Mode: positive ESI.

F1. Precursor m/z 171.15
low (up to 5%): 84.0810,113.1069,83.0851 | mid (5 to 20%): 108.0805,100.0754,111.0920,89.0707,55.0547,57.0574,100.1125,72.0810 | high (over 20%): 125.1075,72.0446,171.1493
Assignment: Fragments with one fitting formula: 125.1075 C7H13N2+, 111.0920 C6H11N2+, 100.1125 C6H14N+, 100.0754 C5H10NO+, 89.0707 C3H9N2O+, 72.0810 C4H10N+, 72.0446 C3H6NO+, 55.0547 C4H7+. No formula scored well. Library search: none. Elutes at 13.9 min.

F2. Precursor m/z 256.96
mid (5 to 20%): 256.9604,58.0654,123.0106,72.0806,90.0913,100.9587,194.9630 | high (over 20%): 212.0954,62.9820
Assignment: No formula scored well. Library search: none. Elutes at 13.9 min.

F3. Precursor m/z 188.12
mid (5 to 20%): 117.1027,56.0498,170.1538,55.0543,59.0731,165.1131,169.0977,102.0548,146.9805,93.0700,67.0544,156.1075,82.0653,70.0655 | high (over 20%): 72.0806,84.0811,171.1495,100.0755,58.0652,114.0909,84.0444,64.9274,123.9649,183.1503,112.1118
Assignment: Fragments with one fitting formula: 112.1118 C7H14N+, 93.0700 C7H9+, 84.0811 C5H10N+, 82.0653 C5H8N+, 72.0806 C4H10N+, 70.0655 C4H8N+, 67.0544 C5H7+, 58.0652 C3H8N+, 56.0498 C3H6N+, 55.0543 C4H7+. Often a marker: 84.0811 (lysine or pipecolate immonium); isomers are possible. No formula scored well. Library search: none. Elutes at 13.9 min.

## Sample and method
Organism or sample type: Homo sapiens
MS platform: Q Exactive
Clinical group: resistant hypertension patients
Extract: chloroform/methanol/water (1:3:1)
Method: pHILIC, Q Exactive, positive mode MS/MS
Smoking: Smoker
Material: urine
Study: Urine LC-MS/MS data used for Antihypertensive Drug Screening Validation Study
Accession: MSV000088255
